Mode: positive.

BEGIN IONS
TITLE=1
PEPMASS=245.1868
85.029 157 C4H5O2+ loss of C8H20N2O
85.064 52 C5H9O+ loss of C7H16N2O2
86.097 969 C5H12N+ loss of C7H13NO3
114.092 52 C6H12NO+ loss of C6H13NO2
166.084 64
180.141 54
182.119 108 C10H16NO2+ loss of C2H9NO
185.072 59
191.113 125
200.135 68
201.126 57
205.089 54
222.003 54
245.187 999 C12H25N2O3+ (precursor)
END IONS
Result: C12H25N2O3+; most likely C12H24N2O3 as [M+H]+. No structure assigned. Likely class: Carboxylic acids and derivatives. Retention time: 128 s.
Structure candidates for C12H24N2O3 [M+H]+, most likely first: 7% Leucylleucine, CC(C)CC(N)C(=O)NC(CC(C)C)C(=O)O | 4% H-Leu-Ile-OH, CCC(C)C(NC(=O)C(N)CC(C)C)C(=O)O | 89% other

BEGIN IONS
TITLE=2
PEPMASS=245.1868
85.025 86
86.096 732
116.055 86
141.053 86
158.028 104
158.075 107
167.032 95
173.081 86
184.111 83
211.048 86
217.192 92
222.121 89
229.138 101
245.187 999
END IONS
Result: The ion is C12H25N2O3+. This scan alone may not settle the call. Retention time: 129 s.

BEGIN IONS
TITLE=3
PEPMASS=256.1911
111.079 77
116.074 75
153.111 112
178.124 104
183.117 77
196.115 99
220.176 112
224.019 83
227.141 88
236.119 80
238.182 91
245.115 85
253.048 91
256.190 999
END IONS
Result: Tentative composition C14H26NO3+. Retention time: 130 s.

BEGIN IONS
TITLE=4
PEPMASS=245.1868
86.096 999 C5H12N+ loss of C7H13NO3
131.055 106
132.107 74
134.044 80
147.113 122 C6H15N2O2+ loss of C6H10O
164.032 74
186.052 87
206.084 80
214.125 93
219.027 90
227.163 74
229.121 85
237.772 87
245.187 572 C12H25N2O3+ (precursor)
END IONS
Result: C12H25N2O3+; most likely C12H24N2O3 as [M+H]+. No structure assigned. Likely class: Carboxylic acids and derivatives. Retention time: 131 s.

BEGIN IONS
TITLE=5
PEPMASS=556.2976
132.068 42
209.096 139 C15H13O+
210.094 54
213.123 999 C10H17N2O3+
214.127 136
215.137 36
221.137 41 C10H21O5+
227.106 110 C15H15O2+
274.051 43
305.116 37
319.114 37
344.181 123
395.119 41
439.192 51 C22H31O9+ loss of C3H11N5
END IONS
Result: C25H42N5O9+; most likely C25H41N5O9 as [M+H]+. No structure assigned. This scan alone may not settle the call. Retention time: 132 s.

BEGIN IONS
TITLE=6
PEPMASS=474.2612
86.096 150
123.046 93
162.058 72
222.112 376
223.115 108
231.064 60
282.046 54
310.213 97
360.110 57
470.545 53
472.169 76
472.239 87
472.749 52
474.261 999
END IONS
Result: Low-mass fragments fit 86.096 C5H12N+. Commonly read as 86.096 (leucine or isoleucine immonium), though other structures fit. Retention time: 132 s.

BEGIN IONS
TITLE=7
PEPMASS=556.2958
86.097 77 C5H12N+
116.071 130 C5H10NO2+
126.056 90 C6H8NO2+
209.096 173 C15H13O+
213.123 999 C10H17N2O3+
214.129 63
227.104 60
297.077 73
344.185 133
396.211 60
487.084 82
542.223 70
553.224 125
554.221 90
END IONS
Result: C25H42N5O9+; most likely C25H41N5O9 as [M+H]+. No structure assigned. This scan alone may not settle the call. Retention time: 133 s.

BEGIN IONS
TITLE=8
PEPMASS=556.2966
86.101 90
116.073 91
192.079 83 C14H10N+
209.090 133
213.123 999 C10H17N2O3+
214.132 197
344.178 97
487.065 74
510.177 77
536.189 83
553.221 85
554.157 86
554.201 74
554.270 150
END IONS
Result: C25H42N5O9+; most likely C25H41N5O9 as [M+H]+. No structure assigned. This scan alone may not settle the call. Retention time: 134 s.

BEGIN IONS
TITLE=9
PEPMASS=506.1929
119.073 163
136.074 177 C8H10NO+
252.087 103 C12H14NO5+
254.117 177 C16H16NO2+
256.099 101 C15H14NO3+
269.129 447 C16H17N2O2+
298.104 103
315.135 999
316.138 194
461.170 219 C26H25N2O6+ loss of CH3NO
478.195 358 C26H28N3O6+ loss of CO
479.205 140
489.165 123 C27H25N2O7+ loss of NH3
506.190 998 C27H28N3O7+ (precursor)
END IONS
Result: C27H28N3O7+; most likely C27H27N3O7 as [M+H]+. No structure assigned. Likely class: Carboxylic acids and derivatives. This scan alone may not settle the call. Retention time: 136 s.
Structure candidates for C27H27N3O7 [M+H]+, most likely first: 11% NC1Cc2ccc(O)c(c2)Oc2ccc(cc2)CC(C(=O)O)NC(=O)C(Cc2ccc(O)cc2)NC1=O (in silico) | 3% NC1Cc2ccc(cc2)Oc2cc(ccc2O)CC(C(=O)O)NC(=O)C(Cc2ccc(O)cc2)NC1=O (in silico) | 86% other

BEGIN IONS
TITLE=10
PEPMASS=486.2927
157.098 208 C7H13N2O2+
157.132 97 C8H17N2O+
158.099 123
215.141 795
216.135 181 C9H18N3O3+
224.145 100 C16H18N+
272.159 113
284.161 134 C13H22N3O4+
302.167 370 C8H24N5O7+ loss of C14H16
303.176 118
483.254 120
484.205 115
484.261 100
486.293 999 C22H40N5O7+ (precursor)
END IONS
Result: C22H40N5O7+; most likely C22H39N5O7 as [M+H]+. No structure assigned. Likely class: Polypeptides. This scan alone may not settle the call. Retention time: 137 s.
Structure candidates for C22H39N5O7 [M+H]+, most likely first: 8% CC(C)CC(N)C(=O)NC(C)C(=O)NC(CO)C(=O)N1CCCC1C(=O)NC(C(=O)O)C(C)C (in silico) | 3% CC(C)CC(NC(=O)C(C)N)C(=O)NC(CO)C(=O)N1CCCC1C(=O)NC(C(=O)O)C(C)C (in silico) | 89% other

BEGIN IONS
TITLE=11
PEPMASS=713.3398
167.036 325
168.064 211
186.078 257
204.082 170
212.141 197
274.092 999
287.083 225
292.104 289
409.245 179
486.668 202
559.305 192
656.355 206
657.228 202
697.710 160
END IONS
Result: No confident match or formula. Retention time: 137 s.

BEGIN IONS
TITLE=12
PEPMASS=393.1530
86.095 359 C5H12N+
114.055 245 C5H8NO2+
120.084 297
123.068 234
137.027 359
149.025 375 C8H5O3+
188.121 338
216.090 999
217.096 370
240.088 536
246.101 323 C11H12N5O2+ loss of C5H9NO4
300.107 708 C14H14N5O3+ loss of C2H7NO3
329.202 250
393.151 573 C16H21N6O6+ (precursor)
END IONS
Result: Tentative composition C16H21N6O6+. This scan alone may not settle the call. Retention time: 138 s.
Structure candidates for C16H20N6O6 [M+H]+, most likely first: 24% COC(=O)NC(C(=O)OC)C(O)Cc1c(C)nc2n(C)c3nc[nH]c3c(=O)n12 | 76% other

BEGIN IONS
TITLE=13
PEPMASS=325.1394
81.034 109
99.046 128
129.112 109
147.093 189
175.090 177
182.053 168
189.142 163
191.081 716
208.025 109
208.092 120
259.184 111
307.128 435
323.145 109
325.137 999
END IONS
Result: Tentative composition C15H21N2O6+. Retention time: 138 s.

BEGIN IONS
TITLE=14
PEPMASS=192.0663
91.050 17
128.050 98 C9H6N+ loss of CH2O2 + H2O
132.044 67 C8H6NO+ loss of C2H4O2
146.060 999 C9H8NO+ loss of CH2O2
147.066 63
161.038 10
169.036 17
174.055 418 C10H8NO2+ loss of H2O
175.062 33
179.067 14
180.117 20
192.066 366 C10H10NO3+ (precursor)
END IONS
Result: [M+H]+ of C10H9NO3, probably (2-oxo-2,3-dihydro-1H-indol-3-yl)acetic acid, O=C(O)CC1C(O)=Nc2ccccc21. Likely class: Indoles and derivatives. Retention time: 139 s.
Structure candidates for C10H9NO3 [M+H]+, most likely first: 78% (2-oxo-2,3-dihydro-1H-indol-3-yl)acetic acid, O=C(O)CC1C(O)=Nc2ccccc21 | 3% 4-hydroxy-1,2-dihydroquinoline-2-carboxylic acid, O=C(O)C1C=C(O)c2ccccc2N1 | 19% other

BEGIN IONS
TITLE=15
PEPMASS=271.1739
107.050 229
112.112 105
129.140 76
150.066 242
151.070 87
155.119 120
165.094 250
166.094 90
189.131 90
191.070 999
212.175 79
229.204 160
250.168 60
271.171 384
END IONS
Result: Low-mass fragments fit 129.140 C7H17N2+, 112.112 C7H14N+. Retention time: 139 s.

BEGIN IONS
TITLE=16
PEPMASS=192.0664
128.050 82 C9H6N+ loss of CH2O2 + H2O
132.044 36
146.061 999 C9H8NO+ loss of CH2O2
147.064 77
174.055 395 C10H8NO2+ loss of H2O
175.058 42
192.066 418 C10H10NO3+ (precursor)
END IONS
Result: [M+H]+ of C10H9NO3, probably (2-oxo-2,3-dihydro-1H-indol-3-yl)acetic acid, O=C(O)CC1C(O)=Nc2ccccc21. Likely class: Indoles and derivatives. Retention time: 140 s.
Structure candidates for C10H9NO3 [M+H]+, most likely first: 78% (2-oxo-2,3-dihydro-1H-indol-3-yl)acetic acid, O=C(O)CC1C(O)=Nc2ccccc21 | 3% 4-hydroxy-1,2-dihydroquinoline-2-carboxylic acid, O=C(O)C1C=C(O)c2ccccc2N1 | 19% other

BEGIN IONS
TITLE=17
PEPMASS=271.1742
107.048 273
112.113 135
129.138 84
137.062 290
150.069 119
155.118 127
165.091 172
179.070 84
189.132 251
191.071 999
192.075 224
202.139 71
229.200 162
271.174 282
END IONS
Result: Low-mass fragments fit 129.138 C7H17N2+, 112.113 C7H14N+. Retention time: 140 s.

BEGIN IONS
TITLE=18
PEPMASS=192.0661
118.067 10
128.050 93 C9H6N+ loss of CH2O2 + H2O
129.053 13
132.046 36
133.101 16
146.060 999 C9H8NO+ loss of CH2O2
147.064 65
150.091 12
174.055 463 C10H8NO2+ loss of H2O
175.057 28
192.066 411 C10H10NO3+ (precursor)
END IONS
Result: [M+H]+ of C10H9NO3, probably (2-oxo-2,3-dihydro-1H-indol-3-yl)acetic acid, O=C(O)CC1C(O)=Nc2ccccc21. Likely class: Indoles and derivatives. Retention time: 141 s.
Structure candidates for C10H9NO3 [M+H]+, most likely first: 78% (2-oxo-2,3-dihydro-1H-indol-3-yl)acetic acid, O=C(O)CC1C(O)=Nc2ccccc21 | 3% 4-hydroxy-1,2-dihydroquinoline-2-carboxylic acid, O=C(O)C1C=C(O)c2ccccc2N1 | 19% other

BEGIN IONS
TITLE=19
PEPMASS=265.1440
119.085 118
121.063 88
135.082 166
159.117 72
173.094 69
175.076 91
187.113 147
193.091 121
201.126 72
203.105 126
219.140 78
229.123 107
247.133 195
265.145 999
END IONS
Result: Mass differences fit H2O to 247.133, 2 H2O to 229.123, CH2O2 to 219.140, C6H10O4 to 119.085. Low-mass fragments fit 159.117 C12H15+. Retention time: 141 s.

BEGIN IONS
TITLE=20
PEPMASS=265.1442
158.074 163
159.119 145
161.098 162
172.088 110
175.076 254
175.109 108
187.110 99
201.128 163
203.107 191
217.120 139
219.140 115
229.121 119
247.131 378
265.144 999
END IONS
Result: Mass differences fit 2 H2O to 229.121, CH2O2 to 219.140, CH2O2 + H2O to 201.128. Tentative formulas, best first: C15H21O4+ (55% of fragment height). If C15H21O4+: main product ions: 247.131 C15H19O3+, 229.121 C15H17O2+, 203.107 C13H15O2+, 201.128 C14H17O+, 187.110 C13H15O+, 175.076 C11H11O2+. Retention time: 142 s.

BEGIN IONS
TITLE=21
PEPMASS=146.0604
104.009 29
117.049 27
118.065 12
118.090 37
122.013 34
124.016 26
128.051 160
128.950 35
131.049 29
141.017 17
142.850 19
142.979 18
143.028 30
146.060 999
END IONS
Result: Tentative composition C9H8NO+. Possibly formed in the source. Retention time: 143 s.

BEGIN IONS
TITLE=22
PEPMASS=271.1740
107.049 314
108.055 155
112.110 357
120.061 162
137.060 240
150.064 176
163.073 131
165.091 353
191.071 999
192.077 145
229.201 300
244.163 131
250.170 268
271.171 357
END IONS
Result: Mass differences fit HCN to 244.163. Retention time: 143 s.

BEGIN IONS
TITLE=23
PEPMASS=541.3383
95.059 33 C5H7N2+
130.054 38
160.093 35
163.075 56 C10H11O2+
191.072 244 C11H11O3+
230.084 33
248.129 62 C14H18NO3+
346.112 33
377.252 114 C20H33N4O3+ loss of C10H12O2
500.108 41
528.724 35
535.597 38
539.315 38
541.339 999 C30H45N4O5+ (precursor)
END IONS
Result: C30H45N4O5+; most likely C30H44N4O5 as [M+H]+. No structure assigned. This scan alone may not settle the call. Retention time: 144 s.

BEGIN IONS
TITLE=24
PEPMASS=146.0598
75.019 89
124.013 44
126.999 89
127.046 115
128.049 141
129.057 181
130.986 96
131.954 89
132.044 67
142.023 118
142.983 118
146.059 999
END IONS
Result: The ion is C9H8NO+. Possibly formed in the source. Retention time: 145 s.

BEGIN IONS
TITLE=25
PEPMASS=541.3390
159.076 85 C6H11N2O3+
191.071 147 C11H11O3+
269.123 70 C11H17N4O4+
307.167 78
319.193 97
377.255 107
378.261 60 C22H36NO4+ loss of C8H9N3O
383.172 63 C20H23N4O4+ loss of C10H22O
396.187 96 C22H26N3O4+ loss of C8H19NO
442.735 67
475.671 61
538.272 81
539.776 66
541.338 999 C30H45N4O5+ (precursor)
END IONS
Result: C30H45N4O5+; most likely C30H44N4O5 as [M+H]+. No structure assigned. This scan alone may not settle the call. Retention time: 145 s.

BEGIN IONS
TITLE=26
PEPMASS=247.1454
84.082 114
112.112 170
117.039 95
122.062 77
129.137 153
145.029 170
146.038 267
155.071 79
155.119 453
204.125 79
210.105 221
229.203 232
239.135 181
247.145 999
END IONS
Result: Low-mass fragments fit 155.119 C8H15N2O+, 129.137 C7H17N2+, 112.112 C7H14N+, 84.082 C5H10N+. Commonly read as 84.082 (lysine or pipecolate immonium), though other structures fit. Retention time: 146 s.

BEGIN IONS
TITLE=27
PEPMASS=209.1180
83.051 87
107.050 196 C7H7O+ loss of C5H10O2
121.062 112
121.100 194 C9H13+ loss of C3H4O3
131.087 456 C10H11+ loss of C2H6O3
145.100 172 C11H13+ loss of CH2O2 + H2O
149.098 318
150.102 107
160.188 73
163.117 129
175.115 73
191.105 143 C12H15O2+ loss of H2O
192.104 99
209.118 999 C12H17O3+ (precursor)
END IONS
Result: [M+H-H2O]+ of C12H18O4; a weak lead is 12-hydroxyjasmonic acid, O=C(O)CC1CCC(=O)C1CC=CCCO or something close to it. Retention time: 146 s.
Structure candidates for C12H18O4 [M+H-H2O]+, most likely first: 22% 12-hydroxyjasmonic acid, O=C(O)CC1CCC(=O)C1CC=CCCO | 6% 4'-hydroxyjasmonic acid, CC(O)C=CCC1C(=O)CCC1CC(=O)O | 72% other

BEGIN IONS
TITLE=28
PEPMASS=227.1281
85.066 498 C5H9O+ loss of C7H10O3
111.043 142 C6H7O2+ loss of C6H12O2
131.088 436
135.078 113
145.101 178 C11H13+ loss of CH6O4
149.096 643 C10H13O+ loss of C2H6O3
155.075 213
156.098 122
165.090 210 C10H13O2+ loss of C2H6O2
167.072 136 C9H11O3+ loss of C3H8O
167.105 323
191.110 560
209.117 999 C12H17O3+ loss of H2O
227.128 842 C12H19O4+ (precursor)
END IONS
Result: [M+H]+ of C12H18O4, probably 12-hydroxyjasmonic acid, O=C(O)CC1CCC(=O)C1CC=CCCO. This scan alone may not settle the call. Retention time: 146 s.
Structure candidates for C12H18O4 [M+H]+, most likely first: 79% 12-hydroxyjasmonic acid, O=C(O)CC1CCC(=O)C1CC=CCCO | 3% 5-[2-(5-acetyloxolan-2-yl)ethyl]oxolan-2-one, CC(=O)C1CCC(CCC2CCC(=O)O2)O1 | 18% other

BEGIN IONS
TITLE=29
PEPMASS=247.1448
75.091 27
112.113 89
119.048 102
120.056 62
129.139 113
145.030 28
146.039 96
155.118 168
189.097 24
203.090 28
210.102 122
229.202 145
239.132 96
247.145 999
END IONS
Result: Low-mass fragments fit 112.113 C7H14N+, 75.091 C3H11N2+. Retention time: 148 s.

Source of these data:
Sample origin: Mus musculus
Mass spectrometer: maXis
Strain: C57Bl/6
Method: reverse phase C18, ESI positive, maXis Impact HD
Material: feces
Treatment: normal chow diet
Antibiotics: none
Extract: ethanol-water (9:1)
Health: NASH, HCC
Time: 6 months
Dataset: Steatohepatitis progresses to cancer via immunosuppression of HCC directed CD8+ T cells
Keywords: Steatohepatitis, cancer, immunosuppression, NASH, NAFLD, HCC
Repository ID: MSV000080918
